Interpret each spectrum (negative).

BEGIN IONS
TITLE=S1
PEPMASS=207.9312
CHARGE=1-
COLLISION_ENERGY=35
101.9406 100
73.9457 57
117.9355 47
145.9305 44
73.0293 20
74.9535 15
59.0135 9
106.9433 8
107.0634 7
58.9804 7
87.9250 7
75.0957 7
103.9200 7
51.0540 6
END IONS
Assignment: Reads as inorganic or metal-containing ion. Retention 298 s.

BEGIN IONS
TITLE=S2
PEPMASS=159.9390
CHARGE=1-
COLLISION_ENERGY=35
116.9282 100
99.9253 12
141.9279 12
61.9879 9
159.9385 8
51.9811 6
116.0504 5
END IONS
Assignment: Reads as inorganic or metal-containing ion. Retention 297 s.

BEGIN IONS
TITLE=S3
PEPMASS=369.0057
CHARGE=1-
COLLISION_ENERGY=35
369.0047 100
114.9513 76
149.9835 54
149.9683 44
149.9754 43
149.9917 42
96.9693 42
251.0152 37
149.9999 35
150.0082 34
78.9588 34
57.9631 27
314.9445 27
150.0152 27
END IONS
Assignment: Reads as inorganic or metal-containing ion. Retention 297 s.

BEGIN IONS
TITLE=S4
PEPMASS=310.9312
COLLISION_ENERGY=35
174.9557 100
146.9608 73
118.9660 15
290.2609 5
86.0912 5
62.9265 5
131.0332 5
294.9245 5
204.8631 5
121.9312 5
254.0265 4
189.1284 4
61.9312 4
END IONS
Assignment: Reads as inorganic or metal-containing ion. Retention 297 s.

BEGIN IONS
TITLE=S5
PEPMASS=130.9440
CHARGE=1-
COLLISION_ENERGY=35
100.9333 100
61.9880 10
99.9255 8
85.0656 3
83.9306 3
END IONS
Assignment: Reads as inorganic or metal-containing ion. Retention 298 s.

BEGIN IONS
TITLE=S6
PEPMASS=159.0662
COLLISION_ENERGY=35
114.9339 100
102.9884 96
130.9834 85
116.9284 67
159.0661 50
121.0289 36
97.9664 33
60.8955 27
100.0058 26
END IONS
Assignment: The ion is C7H11O4-. This scan alone may not settle the call. Some main peaks are unassigned, so the spectrum may be mixed. Retention 297 s.

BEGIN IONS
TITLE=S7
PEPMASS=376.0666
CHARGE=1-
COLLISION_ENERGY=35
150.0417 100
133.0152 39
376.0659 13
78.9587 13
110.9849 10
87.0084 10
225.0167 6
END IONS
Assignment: Tentatively COP(=O)(O)OC1C(CO)OC(n2cnc3c(=O)[nH]c(N)nc32)C1O or a related isomer (C11H16N5O8P, [M-H]-). Class: Purine nucleotides. Retention 296 s.
Ranked candidates for C11H16N5O8P [M-H]-: 0.21 COP(=O)(O)OC1C(CO)OC(n2cnc3c(=O)[nH]c(N)nc32)C1O; 0.09 COP(=O)(O)OCC1OC(n2cnc3c(=O)[nH]c(N)nc32)C(O)C1O; 0.70 something else
Peak formulas, by exact mass: 78.9587 O3P-; 87.0084 C3H3O3-; 110.9849 CH4O4P-; 150.0417 C5H4N5O-; 225.0167 C6H10O7P-; 376.0659 C11H15N5O8P- (precursor)

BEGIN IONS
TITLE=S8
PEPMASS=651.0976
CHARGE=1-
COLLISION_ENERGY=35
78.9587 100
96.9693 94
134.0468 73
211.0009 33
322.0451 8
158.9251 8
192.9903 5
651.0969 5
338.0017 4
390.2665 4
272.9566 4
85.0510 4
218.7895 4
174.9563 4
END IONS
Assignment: C19H25N8O14P2-; most likely C19H26N8O14P2 as [M-H]-. No structure assigned. Retention 297 s.
Ranked candidates for C19H26N8O14P2 [M-H]-: 0.17 Nc1ccn(C2OC(COP(=O)(O)OC3C(CO)OC(n4cnc5c(N)ncnc54)C3O)C(OP(=O)(O)O)C2O)c(=O)n1; 0.06 Nc1ccn(C2OC(COP(=O)(O)OC3C(COP(=O)(O)O)OC(n4cnc5c(N)ncnc54)C3O)C(O)C2O)c(=O)n1; 0.05 Nc1ccn(C2OC(CO)C(OP(=O)(O)OCC3OC(n4cnc5c(N)ncnc54)C(O)C3OP(=O)(O)O)C2O)c(=O)n1 (in silico); 0.04 Nc1ccn(C2OC(COP(=O)(O)OC3C(CO)OC(n4cnc5c(N)ncnc54)C3OP(=O)(O)O)C(O)C2O)c(=O)n1; 0.68 something else
Peak formulas, by exact mass: 78.9587 O3P-; 96.9693 H2O4P-; 134.0468 C5H4N5-; 192.9903 C5H6O6P-; 211.0009 C5H8O7P-; 272.9566 C5H7O9P2-; 651.0969 C19H25N8O14P2- (precursor)

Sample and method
Organism or sample type: Homo sapiens
Instrument: Thermo Fusion Tribrid Orbitrap
Treatment: none (non-IBD control)
Clinical group: non-IBD control
Material: colon biopsy
Sample: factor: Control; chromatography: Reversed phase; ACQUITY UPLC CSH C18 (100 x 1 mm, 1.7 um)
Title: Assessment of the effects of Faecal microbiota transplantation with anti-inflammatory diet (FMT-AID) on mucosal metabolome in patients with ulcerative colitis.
